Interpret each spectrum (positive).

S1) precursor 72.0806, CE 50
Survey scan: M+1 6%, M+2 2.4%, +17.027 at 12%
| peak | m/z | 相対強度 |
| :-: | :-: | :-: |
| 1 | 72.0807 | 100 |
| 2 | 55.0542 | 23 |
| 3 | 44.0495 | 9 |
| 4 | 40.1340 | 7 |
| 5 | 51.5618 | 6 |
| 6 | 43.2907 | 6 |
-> Ion C4H10N+, likely [M+H]+ of C4H9N; structure open. (p = 0.88). tR 846 s.
Candidates, with the chance of each: Pyrrolidine, C1CCNC1 as [M+H]+, p=0.22; 1-aminobutan-2-ol, CCC(O)CN as [M+H-H2O]+, p=0.03; none of these, p=0.75
Peak assignments: 72.0807 C4H10N+ precursor; 55.0542 C4H7+ (loss of NH3); 44.0495 C2H6N+ (loss of C2H4)

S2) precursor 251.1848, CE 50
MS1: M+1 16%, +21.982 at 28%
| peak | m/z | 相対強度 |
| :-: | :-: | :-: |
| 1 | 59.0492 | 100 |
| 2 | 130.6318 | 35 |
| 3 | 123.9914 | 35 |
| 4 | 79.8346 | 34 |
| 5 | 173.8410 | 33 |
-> Ion formula probably C12H27O5+. Some main peaks are unassigned, so the spectrum may be mixed. tR 846 s.

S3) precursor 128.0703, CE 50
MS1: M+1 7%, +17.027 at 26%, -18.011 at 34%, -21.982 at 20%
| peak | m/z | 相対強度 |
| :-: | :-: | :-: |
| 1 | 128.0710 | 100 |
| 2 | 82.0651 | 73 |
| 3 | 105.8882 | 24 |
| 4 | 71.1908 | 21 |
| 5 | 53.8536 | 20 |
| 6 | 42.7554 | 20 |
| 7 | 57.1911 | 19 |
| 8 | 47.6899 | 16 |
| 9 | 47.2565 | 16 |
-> The ion is C6H10NO2+. A better scan would help confirm this. tR 846 s.

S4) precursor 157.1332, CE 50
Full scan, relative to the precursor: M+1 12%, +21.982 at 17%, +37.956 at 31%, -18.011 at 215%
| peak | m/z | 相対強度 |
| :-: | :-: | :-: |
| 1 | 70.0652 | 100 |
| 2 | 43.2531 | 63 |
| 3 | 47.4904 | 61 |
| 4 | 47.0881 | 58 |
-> The ion is C8H17N2O+. A better scan would help confirm this. Some main peaks are unassigned, so the spectrum may be mixed. tR 846 s.

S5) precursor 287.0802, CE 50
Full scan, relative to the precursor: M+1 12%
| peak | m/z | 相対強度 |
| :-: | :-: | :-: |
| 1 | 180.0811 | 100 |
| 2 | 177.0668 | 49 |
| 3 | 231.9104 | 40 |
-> Ion formula probably C9H21O6P2+. A better scan would help confirm this. tR 846 s.

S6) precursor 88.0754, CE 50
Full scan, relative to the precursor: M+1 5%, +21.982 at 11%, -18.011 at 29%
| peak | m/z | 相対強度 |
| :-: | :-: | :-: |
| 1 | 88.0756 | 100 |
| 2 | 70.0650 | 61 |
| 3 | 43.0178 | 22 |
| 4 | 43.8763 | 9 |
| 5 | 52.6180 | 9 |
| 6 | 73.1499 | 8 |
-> Ion C4H10NO+, likely [M+H]+ of C4H9NO; structure open. (p = 0.88). tR 847 s.
Candidates for C4H9NO [M+H]+, with the chance of each: Dimethylacetamide, CC(=O)N(C)C, p=0.12; 3-aminobutan-2-one, CC(=O)C(C)N, p=0.07; pyrrolidin-3-ol, OC1CCNC1, p=0.04; 2-(1-Aziridinyl)ethanol, OCCN1CC1, p=0.03; none of these, p=0.74
Peak assignments: 88.0756 C4H10NO+ precursor; 70.0650 C4H8N+ (loss of H2O); 43.0178 C2H3O+ (loss of C2H7N)

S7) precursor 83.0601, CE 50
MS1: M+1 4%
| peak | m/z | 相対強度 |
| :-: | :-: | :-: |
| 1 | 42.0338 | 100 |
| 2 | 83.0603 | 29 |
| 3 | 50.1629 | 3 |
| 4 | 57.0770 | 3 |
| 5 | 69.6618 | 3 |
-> The ion is C4H7N2+. A better scan would help confirm this. (p = 0.98). tR 847 s.
Peak assignments: 83.0603 C4H7N2+ precursor; 42.0338 C2H4N+ (loss of C2H3N)

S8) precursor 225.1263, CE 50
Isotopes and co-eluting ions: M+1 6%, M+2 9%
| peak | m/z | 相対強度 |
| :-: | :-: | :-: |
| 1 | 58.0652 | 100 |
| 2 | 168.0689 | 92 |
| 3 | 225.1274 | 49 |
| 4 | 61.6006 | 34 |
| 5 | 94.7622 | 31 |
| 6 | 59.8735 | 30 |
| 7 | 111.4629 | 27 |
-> The ion is C8H21N2O3S+. (p = 0.99). tR 847 s.
Candidates for C8H21N2O3S [M]+, with the chance of each: 3-aminopropyl-dimethyl-(3-sulfopropyl)azanium, C[N+](C)(CCCN)CCCS(=O)(=O)O, p=0.30; none of these, p=0.70
Peak assignments: 225.1274 C8H21N2O3S+ precursor; 168.0689 C5H14NO3S+ (loss of C3H7N); 58.0652 C3H8N+

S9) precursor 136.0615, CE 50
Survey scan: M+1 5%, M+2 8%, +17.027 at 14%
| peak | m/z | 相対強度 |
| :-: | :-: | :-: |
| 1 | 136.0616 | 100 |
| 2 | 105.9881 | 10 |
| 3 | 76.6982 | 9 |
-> The ion is C5H6N5+. A better scan would help confirm this. tR 847 s.

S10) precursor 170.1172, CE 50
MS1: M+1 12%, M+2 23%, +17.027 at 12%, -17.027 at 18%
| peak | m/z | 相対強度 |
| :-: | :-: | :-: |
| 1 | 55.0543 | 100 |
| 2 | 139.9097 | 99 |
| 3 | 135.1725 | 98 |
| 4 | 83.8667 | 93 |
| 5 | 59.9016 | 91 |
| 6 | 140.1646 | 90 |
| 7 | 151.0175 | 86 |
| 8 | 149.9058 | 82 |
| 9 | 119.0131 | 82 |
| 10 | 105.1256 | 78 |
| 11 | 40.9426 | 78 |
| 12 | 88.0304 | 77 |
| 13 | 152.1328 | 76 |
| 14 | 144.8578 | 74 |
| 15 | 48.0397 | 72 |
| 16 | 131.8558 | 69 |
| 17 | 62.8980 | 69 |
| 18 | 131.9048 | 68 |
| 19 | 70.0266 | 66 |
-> Ion formula probably C9H16NO2+. Some main peaks are unassigned, so the spectrum may be mixed. tR 847 s.

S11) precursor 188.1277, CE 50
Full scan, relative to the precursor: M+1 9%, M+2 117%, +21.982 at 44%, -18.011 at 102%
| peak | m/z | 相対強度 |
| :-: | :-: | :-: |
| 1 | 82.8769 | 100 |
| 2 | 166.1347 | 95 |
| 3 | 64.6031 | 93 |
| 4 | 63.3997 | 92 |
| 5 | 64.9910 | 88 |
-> Ion formula probably C9H18NO3+. Some main peaks are unassigned, so the spectrum may be mixed. tR 847 s.

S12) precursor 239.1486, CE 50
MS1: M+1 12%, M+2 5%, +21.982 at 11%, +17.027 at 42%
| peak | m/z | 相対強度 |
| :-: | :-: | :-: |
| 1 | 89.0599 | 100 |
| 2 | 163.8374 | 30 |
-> The ion is C10H23O6+. A better scan would help confirm this. (p = 0.96). tR 848 s.
Candidates for C10H22O6 [M+H]+, with the chance of each: pentaethylene glycol, OCCOCCOCCOCCOCCO, p=0.27; none of these, p=0.73
Peak assignments: 89.0599 C4H9O2+

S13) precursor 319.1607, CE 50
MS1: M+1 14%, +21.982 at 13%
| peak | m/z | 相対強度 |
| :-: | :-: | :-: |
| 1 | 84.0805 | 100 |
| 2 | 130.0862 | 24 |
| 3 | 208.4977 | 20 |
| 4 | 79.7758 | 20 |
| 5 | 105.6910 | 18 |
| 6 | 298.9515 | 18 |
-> Ion C12H23N4O6+, likely [M+H]+ of C12H22N4O6; structure open. A better scan would help confirm this. (p = 0.92). tR 848 s.
Candidates for C12H22N4O6 [M+H]+, with the chance of each: glycylaspartyllysine, NCCCCC(NC(=O)C(CC(=O)O)NC(=O)CN)C(=O)O, p=0.08; aspartylglycyllysine, NCCCCC(NC(=O)CNC(=O)C(N)CC(=O)O)C(=O)O, p=0.04; none of these, p=0.88
Peak assignments: 130.0862 C6H12NO2+; 84.0805 C5H10N+

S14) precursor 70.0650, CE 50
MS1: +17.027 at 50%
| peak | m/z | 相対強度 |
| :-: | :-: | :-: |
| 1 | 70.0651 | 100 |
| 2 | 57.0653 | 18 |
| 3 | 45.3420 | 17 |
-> The ion is C4H8N+. May be an in-source fragment. tR 848 s.

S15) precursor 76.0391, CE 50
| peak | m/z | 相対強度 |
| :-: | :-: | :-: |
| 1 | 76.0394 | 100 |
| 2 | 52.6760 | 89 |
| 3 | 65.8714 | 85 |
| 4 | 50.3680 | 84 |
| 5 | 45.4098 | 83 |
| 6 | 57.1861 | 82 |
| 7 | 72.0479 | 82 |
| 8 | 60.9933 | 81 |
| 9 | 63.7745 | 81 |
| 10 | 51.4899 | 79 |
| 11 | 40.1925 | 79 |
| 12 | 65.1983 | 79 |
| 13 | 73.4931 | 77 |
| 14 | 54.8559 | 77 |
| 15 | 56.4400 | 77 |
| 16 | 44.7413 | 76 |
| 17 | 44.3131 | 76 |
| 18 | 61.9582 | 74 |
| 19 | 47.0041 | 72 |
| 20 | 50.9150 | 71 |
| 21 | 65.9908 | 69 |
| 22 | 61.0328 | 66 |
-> Ion formula probably C2H6NO2+. Some main peaks are unassigned, so the spectrum may be mixed. tR 849 s.

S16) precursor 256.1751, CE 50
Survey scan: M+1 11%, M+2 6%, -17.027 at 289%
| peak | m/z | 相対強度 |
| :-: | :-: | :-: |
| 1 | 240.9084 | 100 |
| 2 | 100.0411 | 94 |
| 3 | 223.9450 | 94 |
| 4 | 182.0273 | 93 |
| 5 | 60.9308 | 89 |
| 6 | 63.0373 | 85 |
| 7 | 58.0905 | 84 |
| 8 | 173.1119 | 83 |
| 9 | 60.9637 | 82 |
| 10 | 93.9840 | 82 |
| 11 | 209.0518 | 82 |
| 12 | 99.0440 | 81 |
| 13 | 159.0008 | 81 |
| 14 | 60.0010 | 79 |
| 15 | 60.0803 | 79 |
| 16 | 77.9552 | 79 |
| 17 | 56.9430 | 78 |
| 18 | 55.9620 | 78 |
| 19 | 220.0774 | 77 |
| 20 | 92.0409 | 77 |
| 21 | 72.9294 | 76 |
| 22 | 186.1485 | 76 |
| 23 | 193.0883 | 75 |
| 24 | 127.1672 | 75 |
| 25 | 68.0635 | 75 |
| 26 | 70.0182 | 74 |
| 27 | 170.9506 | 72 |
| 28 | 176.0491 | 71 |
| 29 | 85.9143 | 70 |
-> The ion is C10H26NO6+. This ion alone may not settle the call. Some main peaks are unassigned, so the spectrum may be mixed. tR 849 s.

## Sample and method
Organism or sample type: Homo sapiens (uninfected)
Mass spectrometer: Thermo Orbitrap Exploris 240
Sample: health: uninfected; time: 8 h; dose: 41 µM; material: red blood cells; chromatography: HILIC; Atlantis Premier BEH Z-HILIC (100 x 2.1mm, 1.7um)
Project: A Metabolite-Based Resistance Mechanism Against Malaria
